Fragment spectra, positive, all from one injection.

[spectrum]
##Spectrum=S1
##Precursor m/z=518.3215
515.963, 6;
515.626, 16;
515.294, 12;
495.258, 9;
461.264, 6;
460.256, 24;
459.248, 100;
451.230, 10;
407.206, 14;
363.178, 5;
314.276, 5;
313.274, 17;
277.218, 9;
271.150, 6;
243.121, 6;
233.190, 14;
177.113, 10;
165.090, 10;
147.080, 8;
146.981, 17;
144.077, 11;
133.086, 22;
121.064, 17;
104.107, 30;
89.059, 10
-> Probably LPC 16:0, C24H50NO7P, as [M+Na]+. RT = 6.5 min.
Peak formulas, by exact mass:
  104.107: C5H14NO+
  121.064: C8H9O+
  146.981: C2H5NaO4P+
  147.080: C10H11O+
  233.190: C16H25O+
  313.274: C19H37O3+
  459.248: C21H41NaO7P+ (C3H9N lost)
  461.264: C21H43NaO7P+ (C3H7N lost)

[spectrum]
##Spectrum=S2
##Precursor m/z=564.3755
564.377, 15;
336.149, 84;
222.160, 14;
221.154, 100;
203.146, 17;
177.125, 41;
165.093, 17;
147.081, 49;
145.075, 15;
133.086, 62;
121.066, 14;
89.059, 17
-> Fragments with one fitting formula: 145.075 C9H9N2+, 133.086 C6H13O3+, 89.059 C4H9O2+. Often a marker: 133.086 (polyethylene glycol unit), 89.059 (polyethylene glycol unit); isomers are possible. No confident formula. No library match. RT = 5.6 min

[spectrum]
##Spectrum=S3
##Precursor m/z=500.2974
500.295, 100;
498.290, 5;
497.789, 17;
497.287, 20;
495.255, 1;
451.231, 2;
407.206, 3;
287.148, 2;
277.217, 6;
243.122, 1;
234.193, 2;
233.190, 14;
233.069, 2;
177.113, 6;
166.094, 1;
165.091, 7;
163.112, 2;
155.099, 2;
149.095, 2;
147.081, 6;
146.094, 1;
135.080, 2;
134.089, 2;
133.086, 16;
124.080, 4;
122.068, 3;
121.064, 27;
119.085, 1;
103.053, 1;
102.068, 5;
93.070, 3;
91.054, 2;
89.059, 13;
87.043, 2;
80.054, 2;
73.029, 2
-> Fragments with one fitting formula: 163.112 C11H15O+, 135.080 C9H11O+, 133.086 C6H13O3+, 121.064 C8H9O+, 119.085 C9H11+, 93.070 C7H9+, 91.054 C7H7+, 89.059 C4H9O2+, 87.043 C4H7O2+, 73.029 C3H5O2+. Often a marker: 133.086 (polyethylene glycol unit), 89.059 (polyethylene glycol unit); isomers are possible. No confident formula. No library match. RT = 6.6 min

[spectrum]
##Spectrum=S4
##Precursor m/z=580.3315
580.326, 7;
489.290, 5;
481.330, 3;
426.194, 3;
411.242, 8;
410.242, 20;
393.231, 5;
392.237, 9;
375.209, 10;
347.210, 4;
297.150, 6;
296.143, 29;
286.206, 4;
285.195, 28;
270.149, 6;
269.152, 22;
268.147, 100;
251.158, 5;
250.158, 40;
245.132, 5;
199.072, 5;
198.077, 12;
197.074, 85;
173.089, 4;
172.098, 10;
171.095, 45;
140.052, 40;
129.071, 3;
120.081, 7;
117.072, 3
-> [M+H]+ of C32H45N5O3S; a weak lead is CC(C)c1nc(CN(C)C(=O)NC(C(=O)NC(Cc2ccccc2)CC(O)C(N)Cc2ccccc2)C(C)C)cs1 or something close to it. Likely class: Carboxylic acids and derivatives. RT = 6.0 min.
Peak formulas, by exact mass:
  120.081: C8H10N+
  140.052: C7H10NS+
  171.095: C8H15N2S+
  197.074: C9H13N2OS+
  251.158: C14H23N2S+
  268.147: C13H22N3OS+
  285.195: C18H25N2O+
  286.206: C13H28N5S+
  393.231: C20H33N4O2S+
  410.242: C24H32N3O3+
  489.290: C26H41N4O3S+ (C6H5N lost)
  580.326: precursor
Candidates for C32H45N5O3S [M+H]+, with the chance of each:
  CC(C)c1nc(CN(C)C(=O)NC(C(=O)NC(Cc2ccccc2)CC(O)C(N)Cc2ccccc2)C(C)C)cs1 (0.46)
  none of these (0.54)

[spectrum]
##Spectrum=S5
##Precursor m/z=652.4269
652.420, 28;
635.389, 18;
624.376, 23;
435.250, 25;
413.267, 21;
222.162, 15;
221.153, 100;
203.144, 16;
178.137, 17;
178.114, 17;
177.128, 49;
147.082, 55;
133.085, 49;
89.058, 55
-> Best ion formula, uncertain: C32H62NO12+. A better scan would help confirm this. RT = 5.6 min

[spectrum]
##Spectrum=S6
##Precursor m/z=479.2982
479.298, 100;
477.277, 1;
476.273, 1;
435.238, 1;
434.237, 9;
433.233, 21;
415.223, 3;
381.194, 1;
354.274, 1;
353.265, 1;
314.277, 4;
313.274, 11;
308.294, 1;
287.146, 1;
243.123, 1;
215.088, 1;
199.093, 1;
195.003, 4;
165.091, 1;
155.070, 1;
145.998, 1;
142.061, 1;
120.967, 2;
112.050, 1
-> Composition C25H44NaO7+; not identified further. This ion alone may not settle the call. RT = 6.4 min

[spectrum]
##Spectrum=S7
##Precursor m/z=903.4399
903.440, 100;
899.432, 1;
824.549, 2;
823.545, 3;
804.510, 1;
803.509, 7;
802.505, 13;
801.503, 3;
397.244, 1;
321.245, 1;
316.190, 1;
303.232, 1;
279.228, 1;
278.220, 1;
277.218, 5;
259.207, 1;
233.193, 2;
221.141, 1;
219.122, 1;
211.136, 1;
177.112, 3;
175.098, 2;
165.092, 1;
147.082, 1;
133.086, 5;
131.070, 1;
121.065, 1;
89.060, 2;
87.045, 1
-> Fragments with one fitting formula: 133.086 C6H13O3+, 131.070 C6H11O3+, 121.065 C8H9O+, 89.060 C4H9O2+, 87.045 C4H7O2+. Often a marker: 133.086 (polyethylene glycol unit), 89.060 (polyethylene glycol unit); isomers are possible. No confident formula. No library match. RT = 6.3 min

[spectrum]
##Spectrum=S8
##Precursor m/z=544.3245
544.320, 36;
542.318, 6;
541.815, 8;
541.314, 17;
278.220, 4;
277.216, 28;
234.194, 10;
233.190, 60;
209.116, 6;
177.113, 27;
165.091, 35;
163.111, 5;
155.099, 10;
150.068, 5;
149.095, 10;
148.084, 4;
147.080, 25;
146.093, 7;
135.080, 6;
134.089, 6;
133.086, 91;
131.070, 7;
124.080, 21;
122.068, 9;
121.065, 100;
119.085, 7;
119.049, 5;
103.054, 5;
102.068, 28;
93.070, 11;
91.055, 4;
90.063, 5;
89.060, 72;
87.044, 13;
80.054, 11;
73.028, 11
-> Fragments with one fitting formula: 135.080 C9H11O+, 133.086 C6H13O3+, 131.070 C6H11O3+, 121.065 C8H9O+, 119.085 C9H11+, 93.070 C7H9+, 89.060 C4H9O2+, 87.044 C4H7O2+, 73.028 C3H5O2+. Often a marker: 133.086 (polyethylene glycol unit), 89.060 (polyethylene glycol unit); isomers are possible. No confident formula. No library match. RT = 6.6 min

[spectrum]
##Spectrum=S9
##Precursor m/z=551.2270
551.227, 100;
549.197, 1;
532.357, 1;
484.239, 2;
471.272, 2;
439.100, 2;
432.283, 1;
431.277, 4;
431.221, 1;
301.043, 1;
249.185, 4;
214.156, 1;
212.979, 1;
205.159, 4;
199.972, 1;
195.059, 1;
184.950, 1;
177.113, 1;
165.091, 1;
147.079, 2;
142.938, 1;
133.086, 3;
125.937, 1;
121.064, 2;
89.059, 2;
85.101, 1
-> Fragments with one fitting formula: 165.091 C10H13O2+, 133.086 C6H13O3+, 89.059 C4H9O2+, 85.101 C6H13+. Often a marker: 133.086 (polyethylene glycol unit), 89.059 (polyethylene glycol unit); isomers are possible. No confident formula. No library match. RT = 6.1 min

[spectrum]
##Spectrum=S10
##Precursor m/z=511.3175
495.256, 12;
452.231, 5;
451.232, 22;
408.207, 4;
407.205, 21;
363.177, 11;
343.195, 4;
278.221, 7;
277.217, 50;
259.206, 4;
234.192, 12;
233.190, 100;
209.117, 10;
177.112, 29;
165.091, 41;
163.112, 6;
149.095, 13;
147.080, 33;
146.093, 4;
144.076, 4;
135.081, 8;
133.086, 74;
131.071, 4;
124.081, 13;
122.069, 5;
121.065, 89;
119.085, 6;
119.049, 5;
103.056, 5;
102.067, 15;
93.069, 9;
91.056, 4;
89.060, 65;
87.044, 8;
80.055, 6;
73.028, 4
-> Fragments with one fitting formula: 163.112 C11H15O+, 135.081 C9H11O+, 133.086 C6H13O3+, 121.065 C8H9O+, 89.060 C4H9O2+, 87.044 C4H7O2+. Often a marker: 133.086 (polyethylene glycol unit), 89.060 (polyethylene glycol unit); isomers are possible. No confident formula. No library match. RT = 6.6 min

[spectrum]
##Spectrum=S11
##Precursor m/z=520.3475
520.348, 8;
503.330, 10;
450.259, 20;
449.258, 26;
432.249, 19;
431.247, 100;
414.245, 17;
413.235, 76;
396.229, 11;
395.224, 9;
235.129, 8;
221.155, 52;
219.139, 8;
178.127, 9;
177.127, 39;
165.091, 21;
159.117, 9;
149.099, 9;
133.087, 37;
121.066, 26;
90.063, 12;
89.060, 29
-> Composition C26H50NO9+; not identified further. A better scan would help confirm this. Much of the strong signal is not assigned to this ion. RT = 5.5 min

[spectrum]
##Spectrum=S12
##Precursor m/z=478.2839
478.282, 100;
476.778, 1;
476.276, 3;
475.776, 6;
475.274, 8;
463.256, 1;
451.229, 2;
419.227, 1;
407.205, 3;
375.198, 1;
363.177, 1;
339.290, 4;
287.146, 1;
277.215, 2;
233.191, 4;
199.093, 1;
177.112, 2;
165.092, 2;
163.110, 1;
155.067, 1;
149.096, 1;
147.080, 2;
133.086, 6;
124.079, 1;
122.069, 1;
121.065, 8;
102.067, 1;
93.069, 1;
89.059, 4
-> Fragments with one fitting formula: 165.092 C10H13O2+, 149.096 C10H13O+, 133.086 C6H13O3+, 121.065 C8H9O+, 89.059 C4H9O2+. Often a marker: 133.086 (polyethylene glycol unit), 89.059 (polyethylene glycol unit); isomers are possible. No confident formula. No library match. RT = 6.5 min

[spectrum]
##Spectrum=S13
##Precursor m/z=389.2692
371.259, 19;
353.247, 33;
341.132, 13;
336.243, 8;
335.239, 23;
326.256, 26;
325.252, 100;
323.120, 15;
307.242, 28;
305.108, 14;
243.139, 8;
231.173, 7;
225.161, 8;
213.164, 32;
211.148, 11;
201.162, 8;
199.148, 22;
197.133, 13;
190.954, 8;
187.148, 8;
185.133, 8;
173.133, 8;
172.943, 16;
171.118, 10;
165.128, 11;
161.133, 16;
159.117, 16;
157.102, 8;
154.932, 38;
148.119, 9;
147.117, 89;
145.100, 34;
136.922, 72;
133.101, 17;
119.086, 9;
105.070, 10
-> Tentatively 3,12-Diketocholanic acid, CC(CCC(=O)O)C1CCC2C3CCC4CC(=O)CCC4(C)C3CC(=O)C12C (C24H36O4, [M+H]+). Likely class: Steroids and steroid derivatives. RT = 5.7 min.
Peak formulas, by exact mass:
  105.070: C8H9+
  119.086: C9H11+
  133.101: C10H13+
  145.100: C11H13+
  147.117: C11H15+
  157.102: C12H13+
  159.117: C12H15+
  161.133: C12H17+
  165.128: C11H17O+
  171.118: C13H15+
  173.133: C13H17+
  185.133: C14H17+
  187.148: C14H19+
  197.133: C15H17+
  199.148: C15H19+
  211.148: C16H19+
  213.164: C16H21+
  231.173: C16H23O+
  243.139: C16H19O2+
  307.242: C23H31+ (CH6O4 lost)
  325.252: C23H33O+ (CH2O2 + H2O lost)
  353.247: C24H33O2+ (2 H2O lost)
  371.259: C24H35O3+ (H2O lost)
Candidates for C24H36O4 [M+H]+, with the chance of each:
  3,12-Diketocholanic acid, CC(CCC(=O)O)C1CCC2C3CCC4CC(=O)CCC4(C)C3CC(=O)C12C (0.67)
  7,12-Dioxo-5beta-cholan-24-oic acid, CC(CCC(=O)O)C1CCC2C3C(=O)CC4CCCCC4(C)C3CC(=O)C12C (0.03)
  none of these (0.30)

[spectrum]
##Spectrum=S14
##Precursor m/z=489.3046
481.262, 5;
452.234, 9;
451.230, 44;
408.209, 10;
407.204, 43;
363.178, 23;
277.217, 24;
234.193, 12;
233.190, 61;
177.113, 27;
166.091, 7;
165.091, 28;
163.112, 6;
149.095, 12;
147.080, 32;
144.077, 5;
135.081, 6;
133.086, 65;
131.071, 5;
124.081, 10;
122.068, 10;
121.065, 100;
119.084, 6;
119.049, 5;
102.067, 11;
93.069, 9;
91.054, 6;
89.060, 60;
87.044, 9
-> Fragments with one fitting formula: 163.112 C11H15O+, 144.077 C5H10N3O2+, 133.086 C6H13O3+, 121.065 C8H9O+, 93.069 C7H9+, 91.054 C7H7+, 89.060 C4H9O2+, 87.044 C4H7O2+. Often a marker: 133.086 (polyethylene glycol unit), 89.060 (polyethylene glycol unit); isomers are possible. No confident formula. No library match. RT = 6.6 min

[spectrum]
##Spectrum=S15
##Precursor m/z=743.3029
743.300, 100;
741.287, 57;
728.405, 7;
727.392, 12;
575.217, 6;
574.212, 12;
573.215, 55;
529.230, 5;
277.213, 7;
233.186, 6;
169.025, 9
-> [M+Na]+ of C37H48N6O5S2, probably Ritonavir, CC(C)c1nc(CN(C)C(=O)NC(C(=O)NC(Cc2ccccc2)CC(O)C(Cc2ccccc2)NC(=O)OCc2cncs2)C(C)C)cs1. Likely class: Carboxylic acids and derivatives. RT = 6.1 min.
Peak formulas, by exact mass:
  169.025: C6H5N2O4+
  233.186: C11H25N2O3+
  743.300: precursor
Candidates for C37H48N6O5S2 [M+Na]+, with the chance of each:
  Ritonavir, CC(C)c1nc(CN(C)C(=O)NC(C(=O)NC(Cc2ccccc2)CC(O)C(Cc2ccccc2)NC(=O)OCc2cncs2)C(C)C)cs1 (0.73)
  CC(C)c1nc(CN(C)C(=O)NC(C(=O)NC(Cc2ccccc2)C(O)CC(Cc2ccccc2)NC(=O)OCc2cncs2)C(C)C)cs1 (0.09)
  none of these (0.18)

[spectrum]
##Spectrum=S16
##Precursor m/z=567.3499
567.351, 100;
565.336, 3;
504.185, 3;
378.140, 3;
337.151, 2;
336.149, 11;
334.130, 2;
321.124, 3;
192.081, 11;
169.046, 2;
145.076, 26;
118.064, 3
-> Composition C29H52NaO9+; not identified further. This ion alone may not settle the call. RT = 6.5 min

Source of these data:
Source: Homo sapiens
Instrument: maXis
Preparation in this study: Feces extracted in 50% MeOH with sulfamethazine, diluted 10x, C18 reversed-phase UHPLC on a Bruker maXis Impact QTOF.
Method: C18 RP-UHPLC, Bruker maXis Impact
Extract: 50% methanol
Clinical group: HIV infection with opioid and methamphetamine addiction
Material: feces
Treatment: no buffer
Data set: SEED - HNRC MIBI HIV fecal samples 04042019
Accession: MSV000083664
